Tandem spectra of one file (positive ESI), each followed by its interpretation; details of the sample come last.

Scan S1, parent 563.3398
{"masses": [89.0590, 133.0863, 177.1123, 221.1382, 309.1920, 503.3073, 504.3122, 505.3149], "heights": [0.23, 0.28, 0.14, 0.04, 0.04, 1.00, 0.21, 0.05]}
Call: Fragments with one fitting formula: 133.0863 C6H13O3+, 89.0590 C4H9O2+. tR 2.6 min.

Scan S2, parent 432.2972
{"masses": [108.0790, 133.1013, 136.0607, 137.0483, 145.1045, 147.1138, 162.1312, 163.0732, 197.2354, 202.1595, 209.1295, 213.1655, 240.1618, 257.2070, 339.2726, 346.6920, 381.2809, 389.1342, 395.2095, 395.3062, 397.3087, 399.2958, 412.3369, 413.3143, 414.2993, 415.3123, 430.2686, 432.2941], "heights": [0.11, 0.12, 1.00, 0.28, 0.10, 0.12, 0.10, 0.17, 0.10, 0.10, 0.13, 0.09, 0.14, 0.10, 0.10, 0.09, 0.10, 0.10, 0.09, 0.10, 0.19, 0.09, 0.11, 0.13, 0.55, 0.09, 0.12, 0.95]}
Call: Fragments with one fitting formula: 133.1013 C10H13+. tR 4.7 min.

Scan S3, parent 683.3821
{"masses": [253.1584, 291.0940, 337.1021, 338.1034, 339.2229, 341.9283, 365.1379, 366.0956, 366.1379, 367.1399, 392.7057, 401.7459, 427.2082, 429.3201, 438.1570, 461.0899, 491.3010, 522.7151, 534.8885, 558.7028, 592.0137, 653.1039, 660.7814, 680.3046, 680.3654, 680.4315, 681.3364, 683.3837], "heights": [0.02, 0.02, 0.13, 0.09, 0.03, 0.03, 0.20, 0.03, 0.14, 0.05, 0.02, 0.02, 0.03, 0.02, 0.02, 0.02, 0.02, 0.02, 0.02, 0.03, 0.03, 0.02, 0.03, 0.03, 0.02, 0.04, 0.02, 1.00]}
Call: Best ion formula, uncertain: C30H60NaO15+. This ion alone may not settle the call. tR 3.7 min.

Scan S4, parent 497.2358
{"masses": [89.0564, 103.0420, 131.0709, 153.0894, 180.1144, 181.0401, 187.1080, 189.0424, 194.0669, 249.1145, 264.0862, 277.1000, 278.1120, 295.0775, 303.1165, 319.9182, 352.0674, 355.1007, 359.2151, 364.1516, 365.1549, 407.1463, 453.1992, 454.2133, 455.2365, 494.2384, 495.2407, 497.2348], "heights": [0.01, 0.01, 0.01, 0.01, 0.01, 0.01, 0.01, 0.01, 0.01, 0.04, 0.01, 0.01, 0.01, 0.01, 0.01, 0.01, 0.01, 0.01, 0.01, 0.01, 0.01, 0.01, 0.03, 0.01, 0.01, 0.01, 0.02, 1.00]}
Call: Best ion formula, uncertain: C20H42KO11+. This ion alone may not settle the call. tR 2.5 min.

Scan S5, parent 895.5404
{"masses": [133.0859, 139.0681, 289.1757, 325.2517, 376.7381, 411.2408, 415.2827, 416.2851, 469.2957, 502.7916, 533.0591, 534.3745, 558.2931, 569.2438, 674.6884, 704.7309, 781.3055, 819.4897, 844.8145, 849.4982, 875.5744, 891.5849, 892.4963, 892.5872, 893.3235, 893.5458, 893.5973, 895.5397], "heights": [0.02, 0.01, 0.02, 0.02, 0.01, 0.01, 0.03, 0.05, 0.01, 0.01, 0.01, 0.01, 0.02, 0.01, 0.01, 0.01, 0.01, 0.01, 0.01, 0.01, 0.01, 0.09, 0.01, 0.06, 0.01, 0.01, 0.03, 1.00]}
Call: Precursor loses C2H6O to 849.4982. Fragments with one fitting formula: 133.0859 C6H13O3+. tR 5.2 min.

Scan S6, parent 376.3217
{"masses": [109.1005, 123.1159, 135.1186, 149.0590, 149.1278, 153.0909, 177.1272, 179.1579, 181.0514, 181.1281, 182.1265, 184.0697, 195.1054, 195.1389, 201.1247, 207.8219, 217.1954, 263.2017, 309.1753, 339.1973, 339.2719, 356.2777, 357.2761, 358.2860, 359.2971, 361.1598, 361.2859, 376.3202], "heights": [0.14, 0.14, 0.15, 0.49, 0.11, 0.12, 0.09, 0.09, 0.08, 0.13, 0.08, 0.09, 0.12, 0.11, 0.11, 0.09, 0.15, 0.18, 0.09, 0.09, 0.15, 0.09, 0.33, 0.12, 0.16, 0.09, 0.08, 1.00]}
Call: Best ion formula, uncertain: C24H42NO2+. tR 4.2 min.

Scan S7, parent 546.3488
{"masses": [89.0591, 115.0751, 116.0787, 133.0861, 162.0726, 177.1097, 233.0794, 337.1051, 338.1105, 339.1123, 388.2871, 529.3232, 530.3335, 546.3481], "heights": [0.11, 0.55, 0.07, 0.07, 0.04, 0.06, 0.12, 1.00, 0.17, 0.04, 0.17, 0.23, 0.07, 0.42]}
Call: Best ion formula, uncertain: C24H52NO12+. This ion alone may not settle the call. tR 3.6 min.

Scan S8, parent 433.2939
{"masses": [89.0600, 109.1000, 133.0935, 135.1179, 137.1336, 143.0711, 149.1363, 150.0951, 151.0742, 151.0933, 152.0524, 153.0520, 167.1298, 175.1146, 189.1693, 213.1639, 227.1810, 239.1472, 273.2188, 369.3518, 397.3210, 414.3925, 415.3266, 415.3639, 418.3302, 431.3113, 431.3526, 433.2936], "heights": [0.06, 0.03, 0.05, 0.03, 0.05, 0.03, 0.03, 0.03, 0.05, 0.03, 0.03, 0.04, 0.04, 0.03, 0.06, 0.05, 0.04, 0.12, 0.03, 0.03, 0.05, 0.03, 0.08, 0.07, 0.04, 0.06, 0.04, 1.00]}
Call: Fragments with one fitting formula: 89.0600 C4H9O2+. tR 7.0 min.

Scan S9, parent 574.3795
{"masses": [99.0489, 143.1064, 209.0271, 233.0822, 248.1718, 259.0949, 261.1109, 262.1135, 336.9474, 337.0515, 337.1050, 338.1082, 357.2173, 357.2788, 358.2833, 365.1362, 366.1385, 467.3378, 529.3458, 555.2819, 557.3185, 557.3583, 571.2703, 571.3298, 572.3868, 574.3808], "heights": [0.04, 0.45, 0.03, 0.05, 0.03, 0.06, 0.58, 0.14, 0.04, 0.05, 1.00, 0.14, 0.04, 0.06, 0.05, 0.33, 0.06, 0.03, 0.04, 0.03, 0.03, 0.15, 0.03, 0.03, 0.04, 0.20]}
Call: Best ion formula, uncertain: C26H56NO12+. The call may need more than this one scan. Some main peaks are unassigned, so the spectrum may be mixed. tR 4.2 min.

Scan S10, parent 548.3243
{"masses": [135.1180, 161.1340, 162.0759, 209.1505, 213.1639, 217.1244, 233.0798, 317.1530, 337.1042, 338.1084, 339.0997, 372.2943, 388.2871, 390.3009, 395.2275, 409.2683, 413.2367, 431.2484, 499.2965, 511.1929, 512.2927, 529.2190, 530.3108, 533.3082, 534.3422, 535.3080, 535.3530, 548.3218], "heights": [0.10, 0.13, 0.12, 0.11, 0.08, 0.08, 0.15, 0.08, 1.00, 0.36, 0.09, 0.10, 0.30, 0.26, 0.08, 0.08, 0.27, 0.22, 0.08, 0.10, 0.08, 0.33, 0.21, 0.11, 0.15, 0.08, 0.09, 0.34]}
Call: Unknown. tR 4.2 min.

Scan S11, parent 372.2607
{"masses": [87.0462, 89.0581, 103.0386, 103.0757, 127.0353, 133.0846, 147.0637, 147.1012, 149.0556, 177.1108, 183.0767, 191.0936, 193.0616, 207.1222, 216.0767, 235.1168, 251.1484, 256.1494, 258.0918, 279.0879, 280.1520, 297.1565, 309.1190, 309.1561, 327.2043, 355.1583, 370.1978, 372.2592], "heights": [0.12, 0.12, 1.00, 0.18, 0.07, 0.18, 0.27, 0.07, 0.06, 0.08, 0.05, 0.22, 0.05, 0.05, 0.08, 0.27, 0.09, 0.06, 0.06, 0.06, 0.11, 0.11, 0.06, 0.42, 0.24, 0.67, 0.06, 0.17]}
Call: Fragments with one fitting formula: 147.1012 C7H15O3+, 103.0757 C5H11O2+, 103.0386 C4H7O3+. tR 2.1 min.

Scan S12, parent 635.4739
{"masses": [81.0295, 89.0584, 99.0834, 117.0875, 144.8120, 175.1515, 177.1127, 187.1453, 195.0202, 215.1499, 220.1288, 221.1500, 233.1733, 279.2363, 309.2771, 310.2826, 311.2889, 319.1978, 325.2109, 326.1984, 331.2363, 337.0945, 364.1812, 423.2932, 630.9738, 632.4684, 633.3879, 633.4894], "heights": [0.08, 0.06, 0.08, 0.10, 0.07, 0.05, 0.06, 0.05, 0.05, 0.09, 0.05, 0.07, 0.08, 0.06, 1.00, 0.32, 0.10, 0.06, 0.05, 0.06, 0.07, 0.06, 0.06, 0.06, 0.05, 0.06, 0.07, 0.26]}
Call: Ion formula C34H67O10+; adduct and structure open. A better scan would help confirm this. tR 7.6 min.

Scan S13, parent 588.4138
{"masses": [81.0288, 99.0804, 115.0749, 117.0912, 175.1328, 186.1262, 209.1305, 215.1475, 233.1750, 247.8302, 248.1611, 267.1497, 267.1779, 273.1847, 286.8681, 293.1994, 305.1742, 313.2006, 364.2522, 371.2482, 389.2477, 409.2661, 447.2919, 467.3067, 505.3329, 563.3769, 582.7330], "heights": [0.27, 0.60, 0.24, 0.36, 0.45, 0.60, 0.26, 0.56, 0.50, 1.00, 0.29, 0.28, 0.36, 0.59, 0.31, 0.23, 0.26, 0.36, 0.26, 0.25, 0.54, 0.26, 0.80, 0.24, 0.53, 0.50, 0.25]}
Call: Fragments with one fitting formula: 117.0912 C6H13O2+, 99.0804 C6H11O+. tR 9.2 min.

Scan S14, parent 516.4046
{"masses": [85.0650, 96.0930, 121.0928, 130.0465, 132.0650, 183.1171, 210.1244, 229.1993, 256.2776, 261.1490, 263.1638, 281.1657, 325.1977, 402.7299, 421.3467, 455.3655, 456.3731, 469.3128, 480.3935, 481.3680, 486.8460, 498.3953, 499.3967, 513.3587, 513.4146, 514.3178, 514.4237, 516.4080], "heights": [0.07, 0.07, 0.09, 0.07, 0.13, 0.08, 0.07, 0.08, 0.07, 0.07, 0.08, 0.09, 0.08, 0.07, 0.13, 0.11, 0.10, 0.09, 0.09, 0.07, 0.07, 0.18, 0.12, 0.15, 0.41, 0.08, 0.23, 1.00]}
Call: Precursor loses H2O + NH3 to 481.3680. Fragments with one fitting formula: 132.0650 C5H10NO3+, 85.0650 C5H9O+. tR 8.5 min.

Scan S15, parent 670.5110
{"masses": [95.0837, 117.0875, 135.1179, 163.0785, 181.0990, 233.0800, 249.1946, 259.0796, 265.1615, 283.2302, 283.2628, 284.2587, 325.2009, 326.2007, 327.2870, 347.2621, 355.2703, 365.1342, 478.2852, 488.4017, 653.4911, 654.4957, 661.4447, 666.4708, 667.3634, 668.3899, 668.4526, 670.5057], "heights": [0.06, 0.06, 0.05, 0.05, 0.06, 0.05, 0.06, 0.05, 0.06, 0.04, 1.00, 0.09, 0.20, 0.05, 0.05, 0.05, 0.09, 0.15, 0.05, 0.07, 0.10, 0.06, 0.06, 0.05, 0.06, 0.05, 0.06, 0.38], "annotation": ["", "", "", "", "", "C13H13O4+", "", "", "", "", "C18H35O2+", "C17H34NO2+", "C18H29O5+", "", "", "", "", "", "", "", "", "", "", "", "", "", "", "C34H72NO11+ precursor"]}
Call: Best ion formula, uncertain: C34H72NO11+. tR 7.5 min.

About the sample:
Organism or sample type: Homo sapiens
Mass spectrometer: maXis
Material: feces
Study: Danone fermentation study
Tags: fecal, fermentation, fermented foods
MassIVE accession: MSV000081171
